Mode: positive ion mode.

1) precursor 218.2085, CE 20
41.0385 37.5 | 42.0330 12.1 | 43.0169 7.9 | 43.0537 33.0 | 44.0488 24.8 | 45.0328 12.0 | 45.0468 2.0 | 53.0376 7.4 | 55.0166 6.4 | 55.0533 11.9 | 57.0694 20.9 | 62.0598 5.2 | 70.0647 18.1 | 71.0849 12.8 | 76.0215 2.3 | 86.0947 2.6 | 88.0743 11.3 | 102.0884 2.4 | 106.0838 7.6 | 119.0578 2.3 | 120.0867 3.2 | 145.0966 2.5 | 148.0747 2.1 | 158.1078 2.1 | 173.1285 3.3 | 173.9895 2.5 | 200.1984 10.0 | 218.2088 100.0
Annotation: Likely formula C12H27NO2 ([M+H]+, ion C12H28NO2+). Elutes at 7.9 min.
Candidates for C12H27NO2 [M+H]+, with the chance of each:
- 2-[2-hydroxyethyl(octyl)amino]ethanol, CCCCCCCCN(CCO)CCO 0.30
- other 0.70
Assigned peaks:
- 41.0385: C3H5+
- 42.0330: C2H4N+
- 43.0169: C2H3O+
- 43.0537: C3H7+
- 44.0488: C2H6N+
- 45.0328: C2H5O+
- 53.0376: C4H5+
- 55.0166: C3H3O+
- 55.0533: C4H7+
- 57.0694: C4H9+
- 62.0598: C2H8NO+
- 70.0647: C4H8N+
- 71.0849: C5H11+
- 86.0947: C5H12N+
- 88.0743: C4H10NO+
- 106.0838: C4H12NO2+
- 200.1984: C12H26NO+ loss of H2O
- 218.2088: C12H28NO2+ precursor

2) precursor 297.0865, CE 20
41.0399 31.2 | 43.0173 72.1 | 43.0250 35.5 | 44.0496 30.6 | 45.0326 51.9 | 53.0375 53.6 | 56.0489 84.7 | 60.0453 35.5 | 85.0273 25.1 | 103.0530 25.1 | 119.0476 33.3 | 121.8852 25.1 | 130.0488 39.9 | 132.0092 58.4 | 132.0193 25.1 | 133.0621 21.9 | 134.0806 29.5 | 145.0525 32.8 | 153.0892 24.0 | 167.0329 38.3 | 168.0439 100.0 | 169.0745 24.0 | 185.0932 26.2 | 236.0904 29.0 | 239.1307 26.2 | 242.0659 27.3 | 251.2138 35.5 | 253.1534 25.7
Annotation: Neutral losses: C5H7NO3 to 168.0439. Small ions: 60.0453 C2H6NO+, 56.0489 C3H6N+, 45.0326 C2H5O+, 44.0496 C2H6N+, 43.0173 C2H3O+, 41.0399 C3H5+. Formula candidates: C16H13N2O4+ 0.15. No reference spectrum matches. Elutes at 7.9 min.

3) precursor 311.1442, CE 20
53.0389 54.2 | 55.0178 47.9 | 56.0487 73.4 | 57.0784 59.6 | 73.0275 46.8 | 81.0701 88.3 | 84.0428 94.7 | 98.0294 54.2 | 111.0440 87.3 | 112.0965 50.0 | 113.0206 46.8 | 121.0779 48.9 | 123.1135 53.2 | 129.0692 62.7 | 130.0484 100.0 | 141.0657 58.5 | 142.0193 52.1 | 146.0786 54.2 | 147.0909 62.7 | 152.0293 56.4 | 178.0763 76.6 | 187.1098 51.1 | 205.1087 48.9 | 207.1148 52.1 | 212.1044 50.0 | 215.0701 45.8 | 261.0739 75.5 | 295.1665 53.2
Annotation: Best ion formula, uncertain: C16H23O6+. A better scan would help confirm this. The spectrum may be mixed. Elutes at 7.9 min.

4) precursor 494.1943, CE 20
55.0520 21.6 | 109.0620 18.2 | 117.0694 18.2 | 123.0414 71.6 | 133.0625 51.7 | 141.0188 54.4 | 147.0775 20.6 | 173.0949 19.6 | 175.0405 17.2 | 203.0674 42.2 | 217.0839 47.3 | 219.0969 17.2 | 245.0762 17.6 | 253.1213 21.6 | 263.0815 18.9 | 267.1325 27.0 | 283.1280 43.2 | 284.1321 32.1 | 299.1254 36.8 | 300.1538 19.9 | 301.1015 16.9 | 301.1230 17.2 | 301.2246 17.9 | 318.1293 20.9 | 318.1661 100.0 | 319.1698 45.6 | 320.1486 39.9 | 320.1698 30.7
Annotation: Neutral losses: C6H8O6 to 318.1661. Formula candidates: C22H33NNaO10+ 0.08. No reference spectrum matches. Elutes at 7.9 min.

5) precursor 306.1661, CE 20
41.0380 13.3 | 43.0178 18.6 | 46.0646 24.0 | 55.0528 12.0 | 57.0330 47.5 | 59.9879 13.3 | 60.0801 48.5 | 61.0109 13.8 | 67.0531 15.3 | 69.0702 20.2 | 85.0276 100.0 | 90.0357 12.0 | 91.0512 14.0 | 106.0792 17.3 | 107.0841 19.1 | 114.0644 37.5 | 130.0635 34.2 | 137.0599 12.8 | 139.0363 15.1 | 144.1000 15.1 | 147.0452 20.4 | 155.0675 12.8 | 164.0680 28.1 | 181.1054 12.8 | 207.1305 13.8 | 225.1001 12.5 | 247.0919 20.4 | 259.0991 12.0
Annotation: Best ion formula, uncertain: C17H24NO4+. A better scan would help confirm this. Elutes at 7.9 min.
Assigned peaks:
- 41.0380: C3H5+
- 43.0178: C2H3O+
- 46.0646: C2H8N+
- 55.0528: C4H7+
- 57.0330: C3H5O+
- 60.0801: C3H10N+
- 67.0531: C5H7+
- 69.0702: C5H9+
- 85.0276: C4H5O2+
- 107.0841: C8H11+
- 130.0635: C9H8N+
- 137.0599: C8H9O2+
- 144.1000: C7H14NO2+
- 164.0680: C9H10NO2+

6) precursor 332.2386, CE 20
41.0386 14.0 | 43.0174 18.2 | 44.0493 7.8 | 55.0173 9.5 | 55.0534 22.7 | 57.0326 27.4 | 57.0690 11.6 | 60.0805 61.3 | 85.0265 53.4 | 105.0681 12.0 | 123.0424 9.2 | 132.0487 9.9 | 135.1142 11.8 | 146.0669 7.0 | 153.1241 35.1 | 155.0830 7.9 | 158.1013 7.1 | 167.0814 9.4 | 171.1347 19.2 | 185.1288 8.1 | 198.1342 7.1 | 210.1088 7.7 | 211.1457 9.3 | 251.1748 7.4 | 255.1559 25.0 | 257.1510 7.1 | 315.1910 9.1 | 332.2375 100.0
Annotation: Likely formula C17H33NO5 ([M+H]+, ion C17H34NO5+). Elutes at 7.9 min.
Assigned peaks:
- 41.0386: C3H5+
- 43.0174: C2H3O+
- 44.0493: C2H6N+
- 55.0173: C3H3O+
- 55.0534: C4H7+
- 57.0326: C3H5O+
- 57.0690: C4H9+
- 60.0805: C3H10N+
- 85.0265: C4H5O2+
- 105.0681: C8H9+
- 123.0424: C7H7O2+
- 135.1142: C10H15+
- 155.0830: C12H11+
- 255.1559: C14H23O4+ loss of C3H11NO
- 332.2375: C17H34NO5+ precursor

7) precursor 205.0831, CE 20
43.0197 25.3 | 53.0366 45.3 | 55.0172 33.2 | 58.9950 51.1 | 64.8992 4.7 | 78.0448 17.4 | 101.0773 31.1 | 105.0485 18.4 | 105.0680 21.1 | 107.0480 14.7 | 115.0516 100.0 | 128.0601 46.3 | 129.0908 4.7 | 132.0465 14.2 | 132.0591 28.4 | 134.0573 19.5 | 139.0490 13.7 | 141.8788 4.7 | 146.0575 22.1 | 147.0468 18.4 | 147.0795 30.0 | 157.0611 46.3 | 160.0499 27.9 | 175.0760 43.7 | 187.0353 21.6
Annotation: Best ion formula, uncertain: C12H13O3+. A better scan would help confirm this. Some main peaks are unassigned, so the spectrum may be mixed. Elutes at 7.9 min.

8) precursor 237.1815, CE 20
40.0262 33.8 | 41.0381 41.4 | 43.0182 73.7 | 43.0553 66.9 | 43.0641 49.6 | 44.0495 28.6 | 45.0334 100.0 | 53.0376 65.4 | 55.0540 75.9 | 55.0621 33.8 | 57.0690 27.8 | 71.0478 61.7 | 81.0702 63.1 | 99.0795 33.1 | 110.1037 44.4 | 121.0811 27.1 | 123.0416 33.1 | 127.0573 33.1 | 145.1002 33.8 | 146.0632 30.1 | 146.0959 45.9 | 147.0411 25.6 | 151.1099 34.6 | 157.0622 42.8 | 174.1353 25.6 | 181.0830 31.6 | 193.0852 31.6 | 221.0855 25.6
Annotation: Composition C15H25O2+; not identified further. A better scan would help confirm this. The spectrum may be mixed. Elutes at 7.9 min.
Assigned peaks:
- 41.0381: C3H5+
- 43.0182: C2H3O+
- 43.0553: C3H7+
- 45.0334: C2H5O+
- 53.0376: C4H5+
- 55.0540: C4H7+
- 57.0690: C4H9+
- 71.0478: C4H7O+
- 81.0702: C6H9+
- 99.0795: C6H11O+
- 123.0416: C7H7O2+
- 151.1099: C10H15O+ loss of C5H10O

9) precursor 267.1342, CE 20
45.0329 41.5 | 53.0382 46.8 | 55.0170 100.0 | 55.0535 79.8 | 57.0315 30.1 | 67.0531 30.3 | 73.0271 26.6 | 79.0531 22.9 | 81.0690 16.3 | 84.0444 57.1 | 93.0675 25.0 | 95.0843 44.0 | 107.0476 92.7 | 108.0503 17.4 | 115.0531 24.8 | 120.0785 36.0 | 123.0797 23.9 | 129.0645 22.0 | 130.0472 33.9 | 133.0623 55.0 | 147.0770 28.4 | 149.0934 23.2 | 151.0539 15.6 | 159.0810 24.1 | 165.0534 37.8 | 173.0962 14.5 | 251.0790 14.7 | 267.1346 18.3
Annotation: Small ions: 73.0271 C3H5O2+, 57.0315 C3H5O+, 55.0535 C4H7+, 55.0170 C3H3O+, 45.0329 C2H5O+. Formula candidates: C13H19N2O4+ 0.11. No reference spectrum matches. Elutes at 7.9 min.

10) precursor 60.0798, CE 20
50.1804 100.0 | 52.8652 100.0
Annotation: Composition C3H10N+; not identified further. Possibly formed in the source. Some main peaks are unassigned, so the spectrum may be mixed. Elutes at 7.9 min.

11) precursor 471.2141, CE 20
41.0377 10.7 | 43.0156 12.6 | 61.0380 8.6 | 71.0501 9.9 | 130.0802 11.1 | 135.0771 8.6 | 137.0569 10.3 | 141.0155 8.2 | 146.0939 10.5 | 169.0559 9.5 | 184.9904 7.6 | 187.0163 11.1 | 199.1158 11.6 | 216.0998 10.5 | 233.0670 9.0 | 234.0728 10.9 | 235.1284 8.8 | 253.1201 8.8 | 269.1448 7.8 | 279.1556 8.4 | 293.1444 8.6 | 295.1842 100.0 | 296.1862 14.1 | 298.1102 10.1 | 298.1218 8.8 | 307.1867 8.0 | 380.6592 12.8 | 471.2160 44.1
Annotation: Neutral losses: C6H8O6 to 295.1842. Small ions: 41.0377 C3H5+. Formula: undetermined. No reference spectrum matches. Elutes at 7.9 min.

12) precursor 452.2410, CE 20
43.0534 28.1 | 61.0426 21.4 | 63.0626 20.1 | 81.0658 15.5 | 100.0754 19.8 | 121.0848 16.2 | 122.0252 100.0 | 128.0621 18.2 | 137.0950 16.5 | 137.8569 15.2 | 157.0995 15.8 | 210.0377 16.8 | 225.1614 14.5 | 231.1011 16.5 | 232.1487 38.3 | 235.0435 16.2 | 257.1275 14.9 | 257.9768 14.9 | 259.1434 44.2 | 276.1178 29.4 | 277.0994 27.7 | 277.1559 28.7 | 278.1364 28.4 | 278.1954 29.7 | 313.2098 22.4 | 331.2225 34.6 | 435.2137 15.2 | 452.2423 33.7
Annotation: Neutral losses: NH3 to 435.2137. Small ions: 121.0848 C5H13O3+, 43.0534 C3H7+. Formula: undetermined. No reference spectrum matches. Elutes at 7.9 min.

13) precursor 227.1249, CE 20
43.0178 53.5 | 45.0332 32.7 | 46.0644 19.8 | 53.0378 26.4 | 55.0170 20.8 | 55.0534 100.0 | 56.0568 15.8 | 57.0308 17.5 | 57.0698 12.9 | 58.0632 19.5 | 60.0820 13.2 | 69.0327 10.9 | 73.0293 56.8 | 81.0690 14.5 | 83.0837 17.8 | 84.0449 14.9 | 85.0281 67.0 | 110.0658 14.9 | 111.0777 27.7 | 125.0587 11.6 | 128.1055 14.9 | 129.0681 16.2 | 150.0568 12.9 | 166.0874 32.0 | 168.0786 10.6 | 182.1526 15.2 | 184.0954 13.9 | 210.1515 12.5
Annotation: Best ion formula, uncertain: C12H19O4+. Possibly formed in the source. Elutes at 8.0 min.
Assigned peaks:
- 43.0178: C2H3O+
- 45.0332: C2H5O+
- 53.0378: C4H5+
- 55.0170: C3H3O+
- 55.0534: C4H7+
- 57.0698: C4H9+
- 69.0327: C4H5O+
- 73.0293: C3H5O2+
- 81.0690: C6H9+
- 83.0837: C6H11+
- 85.0281: C4H5O2+
- 125.0587: C7H9O2+
- 129.0681: C10H9+ loss of C2H10O4

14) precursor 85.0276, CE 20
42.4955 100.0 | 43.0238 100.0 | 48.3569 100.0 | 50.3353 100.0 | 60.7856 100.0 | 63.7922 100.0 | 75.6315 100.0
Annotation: Composition C4H5O2+; not identified further. Possibly formed in the source. Some main peaks are unassigned, so the spectrum may be mixed. Elutes at 8.0 min.

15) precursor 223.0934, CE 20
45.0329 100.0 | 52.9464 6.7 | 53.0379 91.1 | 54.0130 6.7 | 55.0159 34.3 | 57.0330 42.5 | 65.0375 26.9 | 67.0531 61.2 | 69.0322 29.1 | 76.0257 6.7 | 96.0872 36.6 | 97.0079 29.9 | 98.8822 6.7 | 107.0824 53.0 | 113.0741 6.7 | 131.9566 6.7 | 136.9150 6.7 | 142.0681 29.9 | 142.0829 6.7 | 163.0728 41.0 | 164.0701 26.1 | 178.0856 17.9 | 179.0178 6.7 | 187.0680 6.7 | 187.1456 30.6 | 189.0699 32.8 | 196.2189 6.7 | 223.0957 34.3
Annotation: Composition C12H15O4+; not identified further. A better scan would help confirm this. Elutes at 8.0 min.
Assigned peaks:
- 45.0329: C2H5O+
- 53.0379: C4H5+
- 55.0159: C3H3O+
- 57.0330: C3H5O+
- 65.0375: C5H5+
- 67.0531: C5H7+
- 69.0322: C4H5O+
- 163.0728: C10H11O2+ loss of C2H4O2
- 223.0957: C12H15O4+ precursor

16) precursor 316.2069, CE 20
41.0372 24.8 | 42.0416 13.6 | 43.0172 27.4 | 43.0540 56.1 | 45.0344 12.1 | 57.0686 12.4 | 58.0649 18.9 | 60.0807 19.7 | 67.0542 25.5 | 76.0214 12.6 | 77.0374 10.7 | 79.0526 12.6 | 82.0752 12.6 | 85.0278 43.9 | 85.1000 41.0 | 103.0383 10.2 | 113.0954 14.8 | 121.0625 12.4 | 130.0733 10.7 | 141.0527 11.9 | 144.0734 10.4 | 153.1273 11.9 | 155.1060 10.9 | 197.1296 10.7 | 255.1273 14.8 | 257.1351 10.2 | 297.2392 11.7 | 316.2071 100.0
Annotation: Best ion formula, uncertain: C16H30NO5+. A better scan would help confirm this. Elutes at 8.0 min.
Assigned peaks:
- 41.0372: C3H5+
- 43.0172: C2H3O+
- 43.0540: C3H7+
- 45.0344: C2H5O+
- 57.0686: C4H9+
- 58.0649: C3H8N+
- 60.0807: C3H10N+
- 67.0542: C5H7+
- 77.0374: C6H5+
- 79.0526: C6H7+
- 85.0278: C4H5O2+
- 85.1000: C6H13+
- 103.0383: C4H7O3+
- 113.0954: C7H13O+
- 121.0625: C8H9O+
- 141.0527: C7H9O3+
- 153.1273: C10H17O+
- 155.1060: C9H15O2+
- 197.1296: C15H17+
- 257.1351: C13H21O5+ loss of C3H9N
- 316.2071: C16H30NO5+ precursor

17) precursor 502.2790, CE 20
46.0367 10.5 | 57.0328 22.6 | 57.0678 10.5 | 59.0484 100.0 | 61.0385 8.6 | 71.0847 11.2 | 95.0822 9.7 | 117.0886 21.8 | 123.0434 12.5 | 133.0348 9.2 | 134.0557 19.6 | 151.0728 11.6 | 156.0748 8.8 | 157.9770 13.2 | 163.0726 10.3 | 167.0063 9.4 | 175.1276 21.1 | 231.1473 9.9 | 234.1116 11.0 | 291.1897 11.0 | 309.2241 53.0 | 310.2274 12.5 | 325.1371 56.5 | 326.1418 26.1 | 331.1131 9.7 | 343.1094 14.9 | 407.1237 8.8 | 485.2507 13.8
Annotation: Neutral losses: NH3 to 485.2507. Small ions: 71.0847 C5H11+, 59.0484 C3H7O+, 57.0678 C4H9+, 57.0328 C3H5O+. Formula: undetermined. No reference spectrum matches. Elutes at 8.0 min.

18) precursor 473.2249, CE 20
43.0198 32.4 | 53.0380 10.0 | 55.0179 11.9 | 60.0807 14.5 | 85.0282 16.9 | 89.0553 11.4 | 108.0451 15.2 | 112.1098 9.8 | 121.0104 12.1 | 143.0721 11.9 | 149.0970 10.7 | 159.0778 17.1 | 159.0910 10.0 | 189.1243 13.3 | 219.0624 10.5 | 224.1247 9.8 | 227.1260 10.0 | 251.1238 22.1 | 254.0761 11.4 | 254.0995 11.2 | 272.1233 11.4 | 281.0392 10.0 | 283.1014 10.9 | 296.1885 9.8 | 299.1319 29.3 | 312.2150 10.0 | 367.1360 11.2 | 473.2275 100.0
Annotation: Small ions: 112.1098 C7H14N+, 60.0807 C3H10N+, 55.0179 C3H3O+. Formula: undetermined. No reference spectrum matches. Elutes at 8.0 min.

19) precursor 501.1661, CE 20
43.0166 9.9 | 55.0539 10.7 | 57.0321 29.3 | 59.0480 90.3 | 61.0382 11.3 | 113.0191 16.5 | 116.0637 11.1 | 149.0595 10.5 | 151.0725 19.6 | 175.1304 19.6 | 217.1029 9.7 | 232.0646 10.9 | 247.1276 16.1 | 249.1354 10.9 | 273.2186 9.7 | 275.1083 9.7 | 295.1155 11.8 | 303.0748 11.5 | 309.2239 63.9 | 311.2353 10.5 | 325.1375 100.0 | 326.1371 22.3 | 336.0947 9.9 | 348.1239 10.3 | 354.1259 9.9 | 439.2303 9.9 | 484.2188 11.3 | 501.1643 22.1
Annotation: Likely formula C24H30O10 ([M+Na]+, ion C24H30NaO10+). This ion alone may not settle the call. Elutes at 8.0 min.
Assigned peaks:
- 43.0166: C2H3O+
- 55.0539: C4H7+
- 57.0321: C3H5O+
- 59.0480: C3H7O+
- 113.0191: C3H6NaO3+
- 149.0595: C9H9O2+
- 151.0725: C7H12NaO2+
- 175.1304: C9H19O3+
- 217.1029: C8H18NaO5+
- 247.1276: C13H20NaO3+
- 325.1375: C18H22NaO4+

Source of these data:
Sample origin: Homo sapiens
Instrument: Bruker TIMS tof MS
Run details: extract: FASP filtrate; material: urine; chromatography: Reversed phase; Bruker Intensity Solo 1.8 C18-2 (2.1 × 100 mm 1.8 μm 90 Å); factor: Metabolite peak Area; sample source: Urine
Study: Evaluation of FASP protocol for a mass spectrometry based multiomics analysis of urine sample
